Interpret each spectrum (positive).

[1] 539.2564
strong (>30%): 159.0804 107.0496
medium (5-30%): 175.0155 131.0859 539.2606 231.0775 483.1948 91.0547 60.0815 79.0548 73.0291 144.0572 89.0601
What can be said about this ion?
Fragments with one fitting formula: 131.0859 C10H11+, 107.0496 C7H7O+, 91.0547 C7H7+, 89.0601 C4H9O2+, 79.0548 C6H7+, 73.0291 C3H5O2+. No confident formula. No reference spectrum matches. RT = 282 s

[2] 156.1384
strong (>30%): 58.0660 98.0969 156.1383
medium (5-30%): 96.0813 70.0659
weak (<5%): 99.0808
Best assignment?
[M+H]+ of C9H17NO; best candidate, uncertain: Triacetonamine, CC1(C)CC(=O)CC(C)(C)N1. RT = 281 s.
Peaks:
  58.0660 C3H8N+ (C6H10O lost)
  70.0659 C4H8N+ (C5H10O lost)
  96.0813 C6H10N+ (C3H8O lost)
  98.0969 C6H12N+ (C3H6O lost)
  99.0808 C6H11O+ (C3H7N lost)
  156.1383 C9H18NO+ precursor
Ranked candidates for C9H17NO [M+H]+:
  Triacetonamine, CC1(C)CC(=O)CC(C)(C)N1: 66%
  none of these: 34%

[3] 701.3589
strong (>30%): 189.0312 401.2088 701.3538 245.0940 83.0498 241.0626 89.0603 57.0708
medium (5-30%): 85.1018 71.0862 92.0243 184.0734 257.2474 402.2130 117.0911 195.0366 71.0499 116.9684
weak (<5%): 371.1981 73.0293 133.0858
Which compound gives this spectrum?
Fragments with one fitting formula: 117.0911 C6H13O2+, 92.0243 C4H2N3+, 89.0603 C4H9O2+, 85.1018 C6H13+, 83.0498 C5H7O+, 71.0862 C5H11+. No confident formula. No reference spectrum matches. RT = 284 s

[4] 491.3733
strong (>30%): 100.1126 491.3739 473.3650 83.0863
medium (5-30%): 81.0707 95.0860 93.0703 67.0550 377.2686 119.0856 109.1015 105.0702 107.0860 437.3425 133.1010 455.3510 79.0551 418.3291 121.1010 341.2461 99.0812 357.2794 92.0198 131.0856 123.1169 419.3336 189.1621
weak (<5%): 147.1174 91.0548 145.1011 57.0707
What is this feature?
Mass differences fit H2O to 473.3650. Fragments with one fitting formula: 123.1169 C9H15+, 119.0856 C9H11+, 109.1015 C8H13+, 107.0860 C8H11+, 105.0702 C8H9+, 100.1126 C6H14N+, 99.0812 C6H11O+, 95.0860 C7H11+, 93.0703 C7H9+. No confident formula. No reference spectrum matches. RT = 285 s

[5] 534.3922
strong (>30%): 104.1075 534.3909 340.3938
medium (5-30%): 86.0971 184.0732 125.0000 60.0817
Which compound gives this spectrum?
Probably LPC O-20:2, C28H56NO6P, as [M+H]+. RT = 284 s.
Peaks:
  60.0817 C3H10N+
  86.0971 C5H12N+
  104.1075 C5H14NO+
  125.0000 C2H6O4P+
  184.0732 C5H15NO4P+
  534.3909 C28H57NO6P+ precursor

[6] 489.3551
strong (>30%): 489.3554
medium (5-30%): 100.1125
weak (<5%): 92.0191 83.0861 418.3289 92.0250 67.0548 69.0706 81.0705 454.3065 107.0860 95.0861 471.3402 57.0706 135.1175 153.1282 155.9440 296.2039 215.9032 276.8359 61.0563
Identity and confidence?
Ion formula probably C28H50NaO5+. This ion alone may not settle the call. RT = 285 s

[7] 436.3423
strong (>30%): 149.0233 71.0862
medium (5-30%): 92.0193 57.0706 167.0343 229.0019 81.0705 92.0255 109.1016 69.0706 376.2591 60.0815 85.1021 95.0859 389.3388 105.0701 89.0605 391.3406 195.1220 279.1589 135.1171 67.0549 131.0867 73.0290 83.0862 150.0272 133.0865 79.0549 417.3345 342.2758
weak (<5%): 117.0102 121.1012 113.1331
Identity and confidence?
Composition C26H46NO4+; not identified further. This scan alone may not settle the call. RT = 281 s.
Peaks:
  57.0706 C4H9+
  67.0549 C5H7+
  69.0706 C5H9+
  71.0862 C5H11+
  73.0290 C3H5O2+
  79.0549 C6H7+
  81.0705 C6H9+
  83.0862 C6H11+
  85.1021 C6H13+
  95.0859 C7H11+
  105.0701 C8H9+
  109.1016 C8H13+
  113.1331 C8H17+
  121.1012 C9H13+
  131.0867 C10H11+
  135.1171 C10H15+
  149.0233 C8H5O3+
  167.0343 C8H7O4+
Ranked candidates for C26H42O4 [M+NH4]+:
  Diisononyl phthalate, CC(C)CCCCCCOC(=O)c1ccccc1C(=O)OCCCCCCC(C)C: 30%
  Dinonyl phthalate, CCCCCCCCCOC(=O)c1ccccc1C(=O)OCCCCCCCCC: 6%
  Octyl decyl phthalate, CCCCCCCCCCOC(=O)c1ccccc1C(=O)OCCCCCCCC: 4%
  none of these: 60%

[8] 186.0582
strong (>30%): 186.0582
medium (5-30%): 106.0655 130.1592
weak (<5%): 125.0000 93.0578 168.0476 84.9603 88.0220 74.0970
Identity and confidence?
Ion formula probably C8H12NO2S+. RT = 283 s.
Peaks:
  88.0220 C3H6NS+ (C5H6O2 lost)
  93.0578 C6H7N+•
  106.0655 C7H8N+ (CH4O2S lost)
  168.0476 C8H10NOS+ (H2O lost)
  186.0582 C8H12NO2S+ precursor

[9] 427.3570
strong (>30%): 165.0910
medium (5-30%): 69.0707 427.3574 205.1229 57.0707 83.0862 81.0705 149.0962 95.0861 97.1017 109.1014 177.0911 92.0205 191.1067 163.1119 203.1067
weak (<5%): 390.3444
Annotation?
[M+H]+ of C29H46O2; a weak lead is CC(C)=CCCC(C)=CCCC(C)CCCC1(C)CCc2c(C)c(O)c(C)c(C)c2O1 or something close to it. Likely class: Prenol lipids. RT = 283 s.
Peaks:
  57.0707 C4H9+
  69.0707 C5H9+
  81.0705 C6H9+
  83.0862 C6H11+
  95.0861 C7H11+
  97.1017 C7H13+
  109.1014 C8H13+
  149.0962 C10H13O+
  163.1119 C11H15O+
  165.0910 C10H13O2+
  177.0911 C11H13O2+
  191.1067 C12H15O2+
  203.1067 C13H15O2+
  205.1229 C13H17O2+
  427.3574 C29H47O2+ precursor
Ranked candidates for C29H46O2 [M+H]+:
  CC(C)=CCCC(C)=CCCC(C)CCCC1(C)CCc2c(C)c(O)c(C)c(C)c2O1: 42%
  none of these: 58%

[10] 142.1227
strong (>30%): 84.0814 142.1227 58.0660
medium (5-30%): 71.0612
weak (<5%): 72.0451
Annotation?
C8H16NO+; most likely C8H15NO as [M+H]+. No structure assigned. RT = 284 s.
Peaks:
  58.0660 C3H8N+ (C5H8O lost)
  72.0451 C3H6NO+ (C5H10 lost)
  84.0814 C5H10N+ (C3H6O lost)
  142.1227 C8H16NO+ precursor

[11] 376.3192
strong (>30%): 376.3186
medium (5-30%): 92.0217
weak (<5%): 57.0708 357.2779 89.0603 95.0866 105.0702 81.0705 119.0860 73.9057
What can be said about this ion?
Composition C22H43NNaO2+; not identified further. This ion alone may not settle the call. RT = 283 s

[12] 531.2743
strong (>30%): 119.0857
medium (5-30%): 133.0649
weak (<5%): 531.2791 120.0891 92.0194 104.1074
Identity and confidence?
Fragments with one fitting formula: 133.0649 C9H9O+, 119.0857 C9H11+. Tentative formulas, best first: C25H43N2O8S+ (score 0.09, explains 81%). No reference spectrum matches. RT = 286 s

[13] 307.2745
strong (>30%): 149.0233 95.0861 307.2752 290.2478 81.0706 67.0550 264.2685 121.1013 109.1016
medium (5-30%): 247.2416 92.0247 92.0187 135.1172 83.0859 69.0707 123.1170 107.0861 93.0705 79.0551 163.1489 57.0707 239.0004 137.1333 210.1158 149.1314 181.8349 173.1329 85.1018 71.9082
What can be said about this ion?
Composition C19H35N2O+; not identified further. RT = 284 s.
Peaks:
  57.0707 C4H9+
  67.0550 C5H7+
  69.0707 C5H9+
  79.0551 C6H7+
  81.0706 C6H9+
  83.0859 C6H11+
  85.1018 C6H13+
  93.0705 C7H9+
  95.0861 C7H11+
  107.0861 C8H11+
  109.1016 C8H13+
  121.1013 C9H13+
  123.1170 C9H15+
  135.1172 C10H15+
  137.1333 C10H17+
  163.1489 C12H19+
  307.2752 C19H35N2O+ precursor

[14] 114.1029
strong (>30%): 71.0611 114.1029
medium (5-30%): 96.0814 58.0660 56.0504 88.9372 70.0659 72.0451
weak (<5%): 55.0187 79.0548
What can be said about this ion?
C5H12N3+; most likely C5H11N3 as [M+H]+. No structure assigned. RT = 280 s.
Peaks:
  56.0504 C3H6N+ (C2H6N2 lost)
  58.0660 C3H8N+ (C2H4N2 lost)
  70.0659 C4H8N+ (CH4N2 lost)
  71.0611 C3H7N2+ (C2H5N lost)
  114.1029 C5H12N3+ precursor

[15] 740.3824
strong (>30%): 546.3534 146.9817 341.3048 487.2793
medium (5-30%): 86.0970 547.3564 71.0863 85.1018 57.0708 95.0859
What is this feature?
Fragments with one fitting formula: 95.0859 C7H11+, 86.0970 C5H12N+, 85.1018 C6H13+, 71.0863 C5H11+. No confident formula. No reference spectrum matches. RT = 285 s

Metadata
Organism: Homo sapiens
MS platform: Q-Exactive MS
Study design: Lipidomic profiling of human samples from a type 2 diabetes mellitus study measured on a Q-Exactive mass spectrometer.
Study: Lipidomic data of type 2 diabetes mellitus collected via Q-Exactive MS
